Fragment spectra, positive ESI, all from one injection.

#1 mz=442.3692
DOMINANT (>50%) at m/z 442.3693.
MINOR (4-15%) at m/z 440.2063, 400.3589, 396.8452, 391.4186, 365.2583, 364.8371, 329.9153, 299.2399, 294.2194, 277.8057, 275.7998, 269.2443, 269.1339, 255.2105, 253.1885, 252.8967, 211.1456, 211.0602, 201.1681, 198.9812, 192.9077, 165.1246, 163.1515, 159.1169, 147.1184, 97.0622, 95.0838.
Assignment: Neutral losses: C2H2O to 400.3589. Fragments with one fitting formula: 159.1169 C12H15+. RT = 451 s

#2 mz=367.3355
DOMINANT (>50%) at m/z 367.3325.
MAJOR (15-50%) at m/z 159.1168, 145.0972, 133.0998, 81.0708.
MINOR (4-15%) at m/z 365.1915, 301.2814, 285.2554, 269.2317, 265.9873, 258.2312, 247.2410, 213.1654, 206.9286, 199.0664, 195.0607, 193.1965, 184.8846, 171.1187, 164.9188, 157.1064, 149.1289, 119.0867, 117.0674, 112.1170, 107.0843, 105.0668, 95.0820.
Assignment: Best ion formula, uncertain: C27H43+. RT = 497 s

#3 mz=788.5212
DOMINANT (>50%) at m/z 184.0726 [C5H15NO4P+].
MAJOR (15-50%) at m/z 788.5226 [C45H75NO8P+ precursor], 786.6030, 784.5807, 648.5020, 647.5001 [C43H67O4+], 605.5519 [C42H71NO+•].
MINOR (4-15%) at m/z 785.5724, 728.5133, 726.5097, 667.4276, 607.5522, 606.5582 [C42H72NO+], 603.5297 [C39H71O4+], 504.3430, 478.3287, 185.0770, 155.0068, 146.9797, 124.9999 [C2H6O4P+].
Assignment: Best ion formula, uncertain: C45H75NO8P+. This scan alone may not settle the call. (p = 0.86). RT = 619 s

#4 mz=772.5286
DOMINANT (>50%) at m/z 772.5253 [C45H75NO7P+ precursor], 629.5524 [C44H71NO+•], 385.2750 [C28H35N+•], 184.0729 [C5H15NO4P+].
MAJOR (15-50%) at m/z 770.5726, 769.6770, 760.5848, 627.5378, 504.3462 [C33H46NO3+], 388.2589 [C20H39NO4P+], 386.2856, 146.9802.
MINOR (4-15%) at m/z 769.5934, 761.5828, 756.5613, 730.5148 [C43H73NO6P+ (loss of C2H2O)], 631.5779, 631.5193 [C40H72O3P+], 626.8511, 599.5090, 508.2903, 341.3067 [C24H39N+•], 339.2857, 273.1053, 195.0048 [C5H8O6P+], 123.0858, 113.0536, 79.0537 [C6H7+].
Assignment: Best ion formula, uncertain: C45H75NO7P+. (p = 0.58). RT = 641 s

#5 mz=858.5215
DOMINANT (>50%) at m/z 858.5242 [C46H78NNaO10P+ precursor], 207.9986, 184.0740 [C12H10NO+].
MAJOR (15-50%) at m/z 856.4739, 673.5165, 671.4954, 651.5402, 600.5103, 599.5041, 305.9810, 120.9634.
MINOR (4-15%) at m/z 856.6045, 856.3795, 855.5516, 772.5085, 771.4811, 769.4695, 720.5640, 674.5217, 653.5450, 652.5289 [C42H70NO4+], 539.3944, 314.2841 [C22H36N+], 313.2704, 242.0439 [C13H8NO4+], 150.1351, 146.9798 [C3HNO6+•], 133.1059.
Assignment: Tentatively the lipid PS 40:6 (C46H78NO10P, [M+Na]+). This scan alone may not settle the call. (p = 0.69). RT = 671 s

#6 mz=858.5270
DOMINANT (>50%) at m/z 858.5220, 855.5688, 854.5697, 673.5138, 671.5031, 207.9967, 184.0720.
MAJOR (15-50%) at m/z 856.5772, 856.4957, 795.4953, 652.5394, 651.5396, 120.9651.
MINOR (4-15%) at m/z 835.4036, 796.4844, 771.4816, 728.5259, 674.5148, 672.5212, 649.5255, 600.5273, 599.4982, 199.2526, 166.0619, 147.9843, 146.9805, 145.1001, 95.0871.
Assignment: Best ion formula, uncertain: C46H78NNaO10P+. This ion alone may not settle the call. RT = 693 s

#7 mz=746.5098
DOMINANT (>50%) at m/z 746.5098 [C43H73NO7P+ precursor], 184.0727 [C5H15NO4P+].
MAJOR (15-50%) at m/z 744.5538, 703.4664 [C41H68O7P+ (loss of C2H5N)], 605.5510 [C42H71NO+•], 164.0085.
MINOR (4-15%) at m/z 744.4860, 743.5753, 743.5283, 742.5435, 704.4615 [C40H67NO7P+ (loss of C3H6)], 685.4263, 609.5272, 606.5529, 605.5022 [C38H70O3P+], 603.5148, 602.5123 [C38H68NO4+], 601.5156 [C39H69O4+], 463.2163, 385.2643, 364.2585 [C18H39NO4P+], 280.2737, 279.2674 [C19H35O+], 157.1204, 135.1178, 133.1035, 120.9654, 85.0997.
Assignment: Best ion formula, uncertain: C43H73NO7P+. This scan alone may not settle the call. (p = 0.73). RT = 701 s

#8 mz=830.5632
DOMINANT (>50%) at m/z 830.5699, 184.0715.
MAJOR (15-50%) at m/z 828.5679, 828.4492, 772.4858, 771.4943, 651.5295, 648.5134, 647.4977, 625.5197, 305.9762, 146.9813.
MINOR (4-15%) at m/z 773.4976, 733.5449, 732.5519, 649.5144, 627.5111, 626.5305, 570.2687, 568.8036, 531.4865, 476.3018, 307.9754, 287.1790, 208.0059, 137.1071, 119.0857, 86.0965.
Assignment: Fragments with one fitting formula: 137.1071 C8H13N2+, 119.0857 C9H11+, 86.0965 C5H12N+. RT = 717 s

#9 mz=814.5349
DOMINANT (>50%) at m/z 814.5364 [C45H78NNaO8P+ precursor].
MAJOR (15-50%) at m/z 812.4955, 810.5978, 771.4929 [C43H73NaO8P+ (loss of C2H5N)], 754.5363 [C42H77NO8P+ (loss of C3HNa)], 673.5176 [C41H72NO4P+•], 184.0735, 164.0080 [C2H8NNaO4P+], 146.9817 [C2H5NaO4P+].
MINOR (4-15%) at m/z 812.6171, 811.5912, 772.4926, 755.5313 [C44H77NaO6P+ (loss of CHNO2)], 695.4629, 674.5231, 651.5349 [C43H71O4+], 628.5222 [C38H71NNaO4+], 627.5321, 549.4919, 443.2509 [C21H41NaO6P+], 185.0765, 135.1212, 120.9668.
TRACE (<4%) at m/z 812.4421, 811.5332, 811.4573, 652.5240, 145.1011 [C11H13+].
Assignment: Best ion formula, uncertain: C45H78NNaO8P+. (p = 0.60). RT = 734 s

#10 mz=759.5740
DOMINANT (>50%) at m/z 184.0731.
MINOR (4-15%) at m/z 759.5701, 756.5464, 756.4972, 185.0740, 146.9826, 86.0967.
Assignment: Probably PC 34:2, C42H80NO8P, as [M+H]+. What was isolated is the M+1 isotope of that ion. (p = 0.83). RT = 786 s

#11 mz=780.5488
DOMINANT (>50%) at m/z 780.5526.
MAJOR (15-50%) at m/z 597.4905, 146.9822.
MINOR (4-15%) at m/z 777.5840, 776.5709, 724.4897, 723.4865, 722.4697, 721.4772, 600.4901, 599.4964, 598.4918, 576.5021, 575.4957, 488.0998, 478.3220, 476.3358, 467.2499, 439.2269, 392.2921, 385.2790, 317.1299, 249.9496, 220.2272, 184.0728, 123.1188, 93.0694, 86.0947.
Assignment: The ion is C42H80NNaO8P+. RT = 841 s

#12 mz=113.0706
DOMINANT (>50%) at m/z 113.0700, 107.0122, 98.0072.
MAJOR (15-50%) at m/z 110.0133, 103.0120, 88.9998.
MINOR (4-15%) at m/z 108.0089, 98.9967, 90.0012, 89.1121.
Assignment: Best ion formula, uncertain: C5H9N2O+. The call may need more than this one scan. Much of the strong signal is not assigned to this ion. RT = 849 s

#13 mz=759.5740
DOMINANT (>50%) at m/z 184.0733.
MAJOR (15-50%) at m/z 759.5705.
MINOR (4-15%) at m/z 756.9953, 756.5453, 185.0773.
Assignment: Tentatively the lipid PC 34:2 (C42H80NO8P, [M+H]+). What was isolated is the M+1 isotope of that ion. (p = 0.50). RT = 874 s

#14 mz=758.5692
DOMINANT (>50%) at m/z 184.0731 [C5H15NO4P+].
MAJOR (15-50%) at m/z 758.5682 [C42H81NO8P+ precursor], 755.5421.
MINOR (4-15%) at m/z 756.5445, 754.5322, 696.4631, 146.9801.
Assignment: C42H81NO8P+; most likely C42H80NO8P as [M+H]+. No structure assigned. This scan alone may not settle the call. (p = 0.88). RT = 876 s

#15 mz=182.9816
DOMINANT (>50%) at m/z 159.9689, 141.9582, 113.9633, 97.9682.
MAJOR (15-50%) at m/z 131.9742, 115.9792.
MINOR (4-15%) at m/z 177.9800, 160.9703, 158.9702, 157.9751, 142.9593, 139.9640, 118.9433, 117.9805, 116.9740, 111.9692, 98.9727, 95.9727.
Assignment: Likely inorganic or metal-containing ion. (p = 0.80). RT = 898 s

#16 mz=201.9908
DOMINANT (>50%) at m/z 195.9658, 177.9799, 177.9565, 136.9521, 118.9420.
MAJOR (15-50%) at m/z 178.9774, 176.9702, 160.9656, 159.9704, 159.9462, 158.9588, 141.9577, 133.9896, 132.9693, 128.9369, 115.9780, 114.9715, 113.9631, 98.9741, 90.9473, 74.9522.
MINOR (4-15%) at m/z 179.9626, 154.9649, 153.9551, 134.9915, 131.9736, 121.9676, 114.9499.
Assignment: Likely inorganic or metal-containing ion. (p = 0.65). RT = 898 s

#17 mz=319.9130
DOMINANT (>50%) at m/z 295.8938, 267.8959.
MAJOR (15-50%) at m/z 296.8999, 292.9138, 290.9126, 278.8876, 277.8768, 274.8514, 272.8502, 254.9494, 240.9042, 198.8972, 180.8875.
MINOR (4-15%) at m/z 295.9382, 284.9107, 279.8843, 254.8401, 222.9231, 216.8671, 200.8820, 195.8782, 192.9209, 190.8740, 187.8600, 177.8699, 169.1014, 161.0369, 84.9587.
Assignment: Likely inorganic or metal-containing ion. (p = 0.65). RT = 900 s

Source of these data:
Sample origin: Mus musculus
Acquired on: maXis
Health: autism spectrum disorder model
Project: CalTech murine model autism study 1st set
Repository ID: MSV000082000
